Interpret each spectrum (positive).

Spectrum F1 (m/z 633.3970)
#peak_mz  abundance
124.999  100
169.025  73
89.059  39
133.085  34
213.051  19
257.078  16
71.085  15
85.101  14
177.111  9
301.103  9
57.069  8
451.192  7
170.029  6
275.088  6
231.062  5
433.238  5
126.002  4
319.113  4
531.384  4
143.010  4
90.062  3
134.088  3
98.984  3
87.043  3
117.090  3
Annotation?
Low-mass fragments fit 89.059 C4H9O2+, 85.101 C6H13+, 71.085 C5H11+, 57.069 C4H9+. Possible markers: 89.059 (polyethylene glycol unit). Formula candidates: C34H58NaO9+ (94% of fragment height). RT = 593 s

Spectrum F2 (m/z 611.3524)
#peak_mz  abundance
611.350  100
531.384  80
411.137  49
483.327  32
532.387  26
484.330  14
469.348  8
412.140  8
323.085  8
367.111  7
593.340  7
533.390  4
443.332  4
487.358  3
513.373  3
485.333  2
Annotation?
Best ion formula, uncertain: C27H57NaO11P+. RT = 594 s.
Candidates for C27H57O11P [M+Na]+, with the chance of each: CCCCCCCCCCCCCOCCOCCOCCOCCOCCOCCOCCOP(=O)(O)O (in silico) 0.14; none of these 0.86
Peaks: 611.350 precursor; 593.340 C27H55NaO10P+ (H2O lost); 531.384 C27H56NaO8+ (HPO3 lost); 469.348 C25H50NaO6+; 443.332 C23H48NaO6+; 411.137 C14H29NaO10P+; 367.111 C12H25NaO9P+; 323.085 C10H21NaO8P+

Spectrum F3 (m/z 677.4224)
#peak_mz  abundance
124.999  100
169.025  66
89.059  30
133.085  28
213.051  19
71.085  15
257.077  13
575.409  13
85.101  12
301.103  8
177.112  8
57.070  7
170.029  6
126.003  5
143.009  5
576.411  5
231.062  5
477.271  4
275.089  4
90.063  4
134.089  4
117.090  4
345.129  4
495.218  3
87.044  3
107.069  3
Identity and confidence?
Tentatively CCCCCCCCCCCCCOCCOCCOCCOCCOCCOCCOCCOCCOCCOP(=O)(O)O or a related isomer (C31H65O13P, [M+H]+). Likely class: Organic phosphoric acids and derivatives. This scan alone may not settle the call. RT = 595 s.
Candidates for C31H65O13P [M+H]+, with the chance of each: CCCCCCCCCCCCCOCCOCCOCCOCCOCCOCCOCCOCCOCCOP(=O)(O)O 0.60; none of these 0.40
Peaks: 301.103 C10H22O8P+; 257.077 C8H18O7P+; 231.062 C6H16O7P+; 213.051 C6H14O6P+; 177.112 C8H17O4+; 169.025 C4H10O5P+; 143.009 C2H8O5P+; 124.999 C2H6O4P+; 89.059 C4H9O2+; 85.101 C6H13+; 71.085 C5H11+; 57.070 C4H9+

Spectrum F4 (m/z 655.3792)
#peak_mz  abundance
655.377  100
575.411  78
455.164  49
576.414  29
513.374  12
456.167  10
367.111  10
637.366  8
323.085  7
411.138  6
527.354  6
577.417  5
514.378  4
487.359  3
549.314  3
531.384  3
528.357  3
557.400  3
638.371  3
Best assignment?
Mass differences fit H2O to 637.366, HPO3 to 575.411. RT = 596 s

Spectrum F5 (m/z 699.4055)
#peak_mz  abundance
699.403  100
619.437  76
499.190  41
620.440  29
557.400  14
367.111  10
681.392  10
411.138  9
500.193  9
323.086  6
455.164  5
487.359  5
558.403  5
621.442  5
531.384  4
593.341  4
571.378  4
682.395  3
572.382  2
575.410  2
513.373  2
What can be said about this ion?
Tentatively CCCCCCCCCCCCCOCCOCCOCCOCCOCCOCCOCCOCCOCCOP(=O)(O)O or a related isomer (C31H65O13P, [M+Na]+). RT = 596 s.
Candidates for C31H65O13P [M+Na]+, with the chance of each: CCCCCCCCCCCCCOCCOCCOCCOCCOCCOCCOCCOCCOCCOP(=O)(O)O 0.55; none of these 0.45
Peaks: 699.403 precursor; 681.392 C31H63NaO12P+ (H2O lost); 619.437 C31H64NaO10+ (HPO3 lost); 557.400 C29H58NaO8+; 531.384 C27H56NaO8+; 499.190 C18H37NaO12P+; 487.359 C25H52NaO7+; 455.164 C16H33NaO11P+; 411.138 C14H29NaO10P+; 367.111 C12H25NaO9P+; 323.086 C10H21NaO8P+

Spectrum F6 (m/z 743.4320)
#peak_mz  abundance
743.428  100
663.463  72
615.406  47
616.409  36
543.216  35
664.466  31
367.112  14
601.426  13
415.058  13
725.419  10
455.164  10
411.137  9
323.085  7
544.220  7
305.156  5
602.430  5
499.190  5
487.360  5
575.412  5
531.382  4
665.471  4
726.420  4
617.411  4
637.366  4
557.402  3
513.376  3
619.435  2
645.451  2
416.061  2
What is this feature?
Mass differences fit H2O to 725.419, HPO3 to 663.463. RT = 599 s

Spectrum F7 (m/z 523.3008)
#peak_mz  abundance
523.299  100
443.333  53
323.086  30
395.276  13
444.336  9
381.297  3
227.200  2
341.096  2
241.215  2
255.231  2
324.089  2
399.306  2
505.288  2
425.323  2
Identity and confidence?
C23H49NaO9P+; most likely C23H49O9P as [M+Na]+. No structure assigned. Likely class: Organic phosphoric acids and derivatives. RT = 600 s.
Candidates for C23H49O9P [M+Na]+, with the chance of each: CCCCCCCCCCCCCOCCOCCOCCOCCOCCOP(=O)(O)O 0.32; CC(C)CCCCCCCCCCOCCOCCOCCOCCOCCOP(=O)(O)O (in silico) 0.05; none of these 0.63
Peaks: 523.299 precursor; 443.333 C23H48NaO6+ (HPO3 lost); 381.297 C21H42NaO4+; 341.096 C10H23NaO9P+; 323.086 C10H21NaO8P+; 255.231 C16H31O2+; 241.215 C15H29O2+; 227.200 C14H27O2+

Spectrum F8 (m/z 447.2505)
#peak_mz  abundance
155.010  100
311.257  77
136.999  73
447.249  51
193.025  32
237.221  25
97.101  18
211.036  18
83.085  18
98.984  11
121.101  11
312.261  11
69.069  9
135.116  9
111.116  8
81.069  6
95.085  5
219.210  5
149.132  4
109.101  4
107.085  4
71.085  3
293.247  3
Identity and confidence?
Best ion formula, uncertain: C22H40O7P+. Likely class: Glycerophospholipids. RT = 602 s.
Peaks: 447.249 precursor; 311.257 C19H35O3+; 237.221 C16H29O+; 219.210 C16H27+; 211.036 C6H12O6P+; 193.025 C6H10O5P+; 155.010 C3H8O5P+; 136.999 C3H6O4P+; 135.116 C10H15+; 121.101 C9H13+; 111.116 C8H15+; 98.984 H4O4P+; 97.101 C7H13+; 95.085 C7H11+; 83.085 C6H11+; 81.069 C6H9+; 69.069 C5H9+

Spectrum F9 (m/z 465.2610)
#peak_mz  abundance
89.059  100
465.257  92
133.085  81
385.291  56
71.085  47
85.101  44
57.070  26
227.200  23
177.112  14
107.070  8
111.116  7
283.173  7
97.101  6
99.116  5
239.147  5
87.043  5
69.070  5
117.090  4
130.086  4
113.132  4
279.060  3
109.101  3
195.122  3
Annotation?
Best ion formula, uncertain: C22H42O8P+. This ion alone may not settle the call. RT = 602 s.
Peaks: 465.257 precursor; 227.200 C14H27O2+; 177.112 C8H17O4+; 117.090 C6H13O2+; 111.116 C8H15+; 107.070 C4H11O3+; 99.116 C7H15+; 97.101 C7H13+; 89.059 C4H9O2+; 87.043 C4H7O2+; 85.101 C6H13+; 71.085 C5H11+; 69.070 C5H9+; 57.070 C4H9+

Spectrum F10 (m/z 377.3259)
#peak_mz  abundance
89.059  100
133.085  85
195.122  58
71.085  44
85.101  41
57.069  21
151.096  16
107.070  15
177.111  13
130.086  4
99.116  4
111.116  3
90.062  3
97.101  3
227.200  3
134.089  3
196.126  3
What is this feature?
Tentatively 2-[2-[2-(2-tridecoxyethoxy)ethoxy]ethoxy]ethanol, CCCCCCCCCCCCCOCCOCCOCCOCCO or a related isomer (C21H44O5, [M+H]+). Likely class: Organooxygen compounds. RT = 612 s.
Candidates for C21H44O5 [M+H]+, with the chance of each: 2-[2-[2-(2-tridecoxyethoxy)ethoxy]ethoxy]ethanol, CCCCCCCCCCCCCOCCOCCOCCOCCO 0.58; none of these 0.42
Peaks: 195.122 C8H19O5+; 151.096 C6H15O4+; 107.070 C4H11O3+; 85.101 C6H13+; 71.085 C5H11+; 57.069 C4H9+

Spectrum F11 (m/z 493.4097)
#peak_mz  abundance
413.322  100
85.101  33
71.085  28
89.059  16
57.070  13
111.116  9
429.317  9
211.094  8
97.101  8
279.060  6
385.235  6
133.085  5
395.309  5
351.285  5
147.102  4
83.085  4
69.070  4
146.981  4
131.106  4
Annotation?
Best ion formula, uncertain: C27H57O7+. RT = 630 s

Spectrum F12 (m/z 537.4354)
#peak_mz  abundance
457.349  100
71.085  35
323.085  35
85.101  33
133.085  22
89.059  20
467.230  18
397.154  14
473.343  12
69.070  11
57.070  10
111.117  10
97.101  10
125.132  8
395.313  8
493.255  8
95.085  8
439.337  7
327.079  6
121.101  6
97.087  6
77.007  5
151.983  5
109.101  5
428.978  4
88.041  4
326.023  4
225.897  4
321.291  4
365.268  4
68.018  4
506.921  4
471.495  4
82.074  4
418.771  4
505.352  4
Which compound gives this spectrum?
Best ion formula, uncertain: C29H61O8+. RT = 631 s

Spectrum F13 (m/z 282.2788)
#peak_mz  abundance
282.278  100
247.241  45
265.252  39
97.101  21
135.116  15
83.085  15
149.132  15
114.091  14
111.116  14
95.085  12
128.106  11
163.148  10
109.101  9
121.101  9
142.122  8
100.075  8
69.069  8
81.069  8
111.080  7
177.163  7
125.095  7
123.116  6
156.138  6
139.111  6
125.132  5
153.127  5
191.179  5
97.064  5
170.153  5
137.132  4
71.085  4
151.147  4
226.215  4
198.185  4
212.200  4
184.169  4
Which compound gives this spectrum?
A weak lead: FA 18:1 amide, C18H35NO, [M+H]+. RT = 634 s.
Peaks: 282.278 precursor; 265.252 C18H33O+ (NH3 lost); 247.241 C18H31+ (H2O + NH3 lost); 226.215 C14H28NO+ (C4H8 lost); 212.200 C13H26NO+ (C5H10 lost); 198.185 C12H24NO+ (C6H12 lost); 184.169 C11H22NO+ (C7H14 lost); 170.153 C10H20NO+; 156.138 C9H18NO+; 153.127 C10H17O+; 151.147 C11H19+; 149.132 C11H17+; 142.122 C8H16NO+; 139.111 C9H15O+; 137.132 C10H17+; 135.116 C10H15+; 128.106 C7H14NO+; 125.132 C9H17+; 125.095 C8H13O+; 123.116 C9H15+; 121.101 C9H13+; 114.091 C6H12NO+; 111.116 C8H15+; 111.080 C7H11O+; 109.101 C8H13+; 100.075 C5H10NO+; 97.101 C7H13+; 97.064 C6H9O+; 95.085 C7H11+; 83.085 C6H11+; 81.069 C6H9+; 71.085 C5H11+; 69.069 C5H9+

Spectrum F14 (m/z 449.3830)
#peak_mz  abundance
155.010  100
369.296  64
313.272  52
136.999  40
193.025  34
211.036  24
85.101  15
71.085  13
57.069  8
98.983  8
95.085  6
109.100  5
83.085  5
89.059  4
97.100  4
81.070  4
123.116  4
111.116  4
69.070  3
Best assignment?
Best ion formula, uncertain: C25H53O6+. This scan alone may not settle the call. Much of the strong signal is not assigned to this ion. RT = 635 s

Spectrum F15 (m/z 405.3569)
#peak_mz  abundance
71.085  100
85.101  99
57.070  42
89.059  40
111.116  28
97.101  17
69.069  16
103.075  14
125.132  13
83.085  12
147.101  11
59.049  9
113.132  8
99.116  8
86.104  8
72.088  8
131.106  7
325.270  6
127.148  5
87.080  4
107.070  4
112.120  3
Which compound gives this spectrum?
C23H49O5+; most likely C23H48O5 as [M+H]+. No structure assigned. RT = 635 s.
Peaks: 147.101 C7H15O3+; 131.106 C7H15O2+; 127.148 C9H19+; 125.132 C9H17+; 113.132 C8H17+; 111.116 C8H15+; 103.075 C5H11O2+; 99.116 C7H15+; 97.101 C7H13+; 87.080 C5H11O+; 85.101 C6H13+; 83.085 C6H11+; 71.085 C5H11+; 69.069 C5H9+; 59.049 C3H7O+; 57.070 C4H9+

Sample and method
Source given for the study: environmental samples
Instrument: LTQ Orbitrap Elite
Material: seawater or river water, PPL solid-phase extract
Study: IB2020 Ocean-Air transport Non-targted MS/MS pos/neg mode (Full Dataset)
